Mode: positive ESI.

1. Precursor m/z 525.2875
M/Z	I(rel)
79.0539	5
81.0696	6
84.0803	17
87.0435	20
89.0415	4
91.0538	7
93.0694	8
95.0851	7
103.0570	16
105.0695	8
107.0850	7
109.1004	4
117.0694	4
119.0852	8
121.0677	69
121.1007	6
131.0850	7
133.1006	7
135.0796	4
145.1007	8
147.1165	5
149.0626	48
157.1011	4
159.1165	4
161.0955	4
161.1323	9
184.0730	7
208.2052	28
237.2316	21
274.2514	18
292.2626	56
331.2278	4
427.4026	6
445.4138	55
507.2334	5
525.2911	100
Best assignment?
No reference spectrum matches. No formula scored well. Fragments with one fitting formula: 161.1323 C12H17+, 159.1165 C12H15+, 157.1011 C12H13+, 147.1165 C11H15+, 145.1007 C11H13+, 135.0796 C9H11O+, 133.1006 C10H13+, 131.0850 C10H11+, 121.1007 C9H13+, 119.0852 C9H11+, 117.0694 C9H9+, 109.1004 C8H13+, 107.0850 C8H11+, 105.0695 C8H9+, 95.0851 C7H11+, 93.0694 C7H9+, 91.0538 C7H7+, 87.0435 C4H7O2+, 84.0803 C5H10N+, 81.0696 C6H9+, 79.0539 C6H7+. Often a marker: 84.0803 (lysine or pipecolate immonium); isomers are possible. It comes off at 8.2 min.

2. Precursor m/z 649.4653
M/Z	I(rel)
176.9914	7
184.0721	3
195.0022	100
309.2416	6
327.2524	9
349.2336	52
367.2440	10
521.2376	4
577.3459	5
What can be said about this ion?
Tentative composition C36H66NaO8+. Another ion of the same compound would help confirm this. It comes off at 8.2 min.

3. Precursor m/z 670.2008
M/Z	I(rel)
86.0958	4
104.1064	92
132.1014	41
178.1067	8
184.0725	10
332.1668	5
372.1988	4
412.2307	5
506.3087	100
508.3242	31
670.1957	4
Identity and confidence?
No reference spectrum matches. No formula scored well. Fragments with one fitting formula: 132.1014 C6H14NO2+, 104.1064 C5H14NO+. Often a marker: 104.1064 (choline); isomers are possible. It comes off at 8.5 min.

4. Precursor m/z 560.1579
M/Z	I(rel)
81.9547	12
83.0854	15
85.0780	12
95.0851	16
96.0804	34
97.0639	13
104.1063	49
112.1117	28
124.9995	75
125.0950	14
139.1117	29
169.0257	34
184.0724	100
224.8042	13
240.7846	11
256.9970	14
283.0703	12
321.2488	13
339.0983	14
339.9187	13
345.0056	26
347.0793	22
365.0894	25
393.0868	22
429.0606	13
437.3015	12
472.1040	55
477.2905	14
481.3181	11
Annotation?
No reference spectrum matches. Formula candidates: C21H31NNaO15+ 0.19. Fragments with one fitting formula: 139.1117 C9H15O+, 112.1117 C7H14N+, 104.1063 C5H14NO+, 96.0804 C6H10N+, 95.0851 C7H11+, 83.0854 C6H11+. Often a marker: 104.1063 (choline); isomers are possible. It comes off at 8.4 min.

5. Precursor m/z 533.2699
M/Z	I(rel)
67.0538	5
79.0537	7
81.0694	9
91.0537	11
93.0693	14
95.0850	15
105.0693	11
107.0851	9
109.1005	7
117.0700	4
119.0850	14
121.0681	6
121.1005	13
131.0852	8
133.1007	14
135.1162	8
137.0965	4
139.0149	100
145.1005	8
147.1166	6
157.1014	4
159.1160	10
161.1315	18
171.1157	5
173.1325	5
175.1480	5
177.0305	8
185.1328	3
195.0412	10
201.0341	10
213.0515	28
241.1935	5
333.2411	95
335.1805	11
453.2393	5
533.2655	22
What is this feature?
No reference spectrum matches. Formula candidates: C27H42NaO9+ 0.13. Fragments with one fitting formula: 161.1315 C12H17+, 159.1160 C12H15+, 147.1166 C11H15+, 145.1005 C11H13+, 135.1162 C10H15+, 133.1007 C10H13+, 131.0852 C10H11+, 121.1005 C9H13+, 119.0850 C9H11+, 109.1005 C8H13+, 107.0851 C8H11+, 105.0693 C8H9+, 95.0850 C7H11+, 93.0693 C7H9+, 91.0537 C7H7+, 81.0694 C6H9+, 79.0537 C6H7+, 67.0538 C5H7+. It comes off at 8.4 min.

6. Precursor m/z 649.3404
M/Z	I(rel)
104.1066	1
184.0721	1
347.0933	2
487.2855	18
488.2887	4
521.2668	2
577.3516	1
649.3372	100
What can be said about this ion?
Likely formula C29H54O14 ([M+Na]+, ion C29H54NaO14+). Likely class: Glycerolipids. Estimated probability 0.98. It comes off at 8.6 min.
Annotated peaks: 347.0933 C12H20NaO10+ | 487.2855 C23H44NaO9+ | 577.3516 C27H54NaO11+ (loss of C2O3) | 649.3372 C29H54NaO14+ precursor

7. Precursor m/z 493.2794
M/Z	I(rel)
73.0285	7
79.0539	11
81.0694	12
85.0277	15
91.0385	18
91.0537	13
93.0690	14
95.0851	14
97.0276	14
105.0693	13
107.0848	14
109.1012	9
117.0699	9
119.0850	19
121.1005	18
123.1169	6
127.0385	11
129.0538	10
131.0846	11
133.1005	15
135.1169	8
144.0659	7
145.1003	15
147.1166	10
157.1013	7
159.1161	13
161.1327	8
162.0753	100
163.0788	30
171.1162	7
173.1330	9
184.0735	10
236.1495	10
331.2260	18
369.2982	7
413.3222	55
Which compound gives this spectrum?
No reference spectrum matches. No formula scored well. Mass differences fit SO3 to 413.3222, C6H10O5 to 331.2260. Fragments with one fitting formula: 171.1162 C13H15+, 162.0753 C6H12NO4+, 159.1161 C12H15+, 147.1166 C11H15+, 145.1003 C11H13+, 133.1005 C10H13+, 131.0846 C10H11+, 129.0538 C6H9O3+, 127.0385 C6H7O3+, 123.1169 C9H15+, 121.1005 C9H13+, 119.0850 C9H11+, 117.0699 C9H9+, 109.1012 C8H13+, 107.0848 C8H11+, 105.0693 C8H9+, 95.0851 C7H11+, 93.0690 C7H9+, 91.0537 C7H7+, 91.0385 C3H7O3+, 85.0277 C4H5O2+, 81.0694 C6H9+, 79.0539 C6H7+, 73.0285 C3H5O2+. It comes off at 8.6 min.

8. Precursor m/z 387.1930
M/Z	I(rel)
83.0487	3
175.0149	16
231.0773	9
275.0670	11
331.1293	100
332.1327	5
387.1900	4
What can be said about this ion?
Tentative composition C21H27N2O5+. A better scan would help confirm this. It comes off at 8.4 min.

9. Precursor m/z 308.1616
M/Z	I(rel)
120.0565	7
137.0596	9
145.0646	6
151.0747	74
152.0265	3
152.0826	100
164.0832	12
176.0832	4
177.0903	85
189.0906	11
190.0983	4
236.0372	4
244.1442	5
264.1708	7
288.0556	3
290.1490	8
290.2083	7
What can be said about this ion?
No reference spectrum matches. Formula candidates: C13H27NO5P+ 0.21. Fragments with one fitting formula: 137.0596 C8H9O2+. It comes off at 8.2 min.

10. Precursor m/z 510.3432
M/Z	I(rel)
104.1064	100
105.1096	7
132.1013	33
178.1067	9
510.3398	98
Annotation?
Likely LDGCC 18:4, CCC=CCC=CCC=CCC=CCCCCC(=O)OCC(O)COC(OCC[N+](C)(C)C)C(=O)[O-] or a close isomer (C28H47NO7, [M+H]+). Likely class: Fatty Acyls. Estimated probability 0.77. It comes off at 8.3 min.
Chance of each structure for C28H47NO7 [M+H]+: 77% LDGCC 18:4, CCC=CCC=CCC=CCC=CCCCCC(=O)OCC(O)COC(OCC[N+](C)(C)C)C(=O)[O-] | 23% something else
Annotated peaks: 104.1064 C5H14NO+ | 132.1013 C6H14NO2+ | 178.1067 C7H16NO4+ | 510.3398 C28H48NO7+ precursor

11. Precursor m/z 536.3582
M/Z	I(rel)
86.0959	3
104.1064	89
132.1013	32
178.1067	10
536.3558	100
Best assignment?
[M+H]+ of C30H49NO7; a weak lead is LDGCC 20:5, CCC=CCC=CCC=CCC=CCC=CCCCC(=O)OCC(O)COC(OCC[N+](C)(C)C)C(=O)[O-] or something close to it. A better scan would help confirm this. Estimated probability 0.54. It comes off at 8.6 min.
Chance of each structure for C30H49NO7 [M+H]+: 11% LDGCC 20:5, CCC=CCC=CCC=CCC=CCC=CCCCC(=O)OCC(O)COC(OCC[N+](C)(C)C)C(=O)[O-] | 89% something else
Annotated peaks: 104.1064 C5H14NO+ | 132.1013 C6H14NO2+ | 178.1067 C7H16NO4+ | 536.3558 C30H50NO7+ precursor

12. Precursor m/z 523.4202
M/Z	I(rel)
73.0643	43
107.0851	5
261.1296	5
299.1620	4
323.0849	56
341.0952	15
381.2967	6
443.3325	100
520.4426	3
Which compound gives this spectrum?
Tentative composition C28H59O8+. It comes off at 8.3 min.

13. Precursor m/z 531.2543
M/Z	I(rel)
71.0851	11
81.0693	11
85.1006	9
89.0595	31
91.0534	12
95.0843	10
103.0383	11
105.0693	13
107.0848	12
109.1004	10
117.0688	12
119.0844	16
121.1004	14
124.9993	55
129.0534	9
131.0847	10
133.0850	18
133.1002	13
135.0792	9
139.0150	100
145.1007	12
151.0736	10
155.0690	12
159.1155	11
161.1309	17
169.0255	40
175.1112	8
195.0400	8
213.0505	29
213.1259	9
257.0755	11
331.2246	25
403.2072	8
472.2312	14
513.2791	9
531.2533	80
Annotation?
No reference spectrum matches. No formula scored well. Fragments with one fitting formula: 159.1155 C12H15+, 145.1007 C11H13+, 133.1002 C10H13+, 131.0847 C10H11+, 121.1004 C9H13+, 119.0844 C9H11+, 117.0688 C9H9+, 109.1004 C8H13+, 107.0848 C8H11+, 105.0693 C8H9+, 103.0383 C4H7O3+, 91.0534 C7H7+, 89.0595 C4H9O2+, 85.1006 C6H13+, 81.0693 C6H9+, 71.0851 C5H11+. Often a marker: 89.0595 (polyethylene glycol unit); isomers are possible. It comes off at 8.3 min.

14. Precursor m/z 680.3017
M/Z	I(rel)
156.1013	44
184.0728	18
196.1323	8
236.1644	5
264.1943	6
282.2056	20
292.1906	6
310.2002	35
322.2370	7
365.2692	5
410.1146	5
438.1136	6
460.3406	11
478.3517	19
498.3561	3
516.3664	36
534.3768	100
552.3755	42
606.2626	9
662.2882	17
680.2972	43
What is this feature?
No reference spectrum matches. No formula scored well. Mass differences fit H2O to 662.2882. Fragments with one fitting formula: 156.1013 C8H14NO2+. It comes off at 8.6 min.

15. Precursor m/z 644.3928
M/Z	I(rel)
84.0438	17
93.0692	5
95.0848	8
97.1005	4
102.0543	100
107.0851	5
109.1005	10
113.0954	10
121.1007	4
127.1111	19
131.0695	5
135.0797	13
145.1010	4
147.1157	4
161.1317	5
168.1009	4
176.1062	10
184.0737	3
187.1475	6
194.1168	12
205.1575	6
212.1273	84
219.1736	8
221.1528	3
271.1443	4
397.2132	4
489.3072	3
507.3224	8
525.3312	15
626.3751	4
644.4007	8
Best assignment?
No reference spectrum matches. Formula candidates: C33H59NO9P+ 0.37; C40H54NO6+ 0.09. Fragments with one fitting formula: 161.1317 C12H17+, 135.0797 C9H11O+, 127.1111 C8H15O+, 113.0954 C7H13O+, 109.1005 C8H13+, 102.0543 C4H8NO2+, 95.0848 C7H11+, 93.0692 C7H9+, 84.0438 C4H6NO+. Often a marker: 84.0438 (glutamate or glutamine fragment); isomers are possible. It comes off at 8.5 min.

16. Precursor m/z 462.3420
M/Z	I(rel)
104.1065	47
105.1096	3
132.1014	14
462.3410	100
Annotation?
[M+H]+ of C24H47NO7; a weak lead is LDGCC 14:0, CCCCCCCCCCCCCC(=O)OCC(O)COC(OCC[N+](C)(C)C)C(=O)[O-] or something close to it. Estimated probability 0.63. It comes off at 8.7 min.
Chance of each structure for C24H47NO7 [M+H]+: 63% LDGCC 14:0, CCCCCCCCCCCCCC(=O)OCC(O)COC(OCC[N+](C)(C)C)C(=O)[O-] | 37% something else
Annotated peaks: 104.1065 C5H14NO+ | 132.1014 C6H14NO2+ | 462.3410 C24H48NO7+ precursor

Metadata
Source given for the study: environmental samples
Instrument: LTQ Orbitrap Elite
Study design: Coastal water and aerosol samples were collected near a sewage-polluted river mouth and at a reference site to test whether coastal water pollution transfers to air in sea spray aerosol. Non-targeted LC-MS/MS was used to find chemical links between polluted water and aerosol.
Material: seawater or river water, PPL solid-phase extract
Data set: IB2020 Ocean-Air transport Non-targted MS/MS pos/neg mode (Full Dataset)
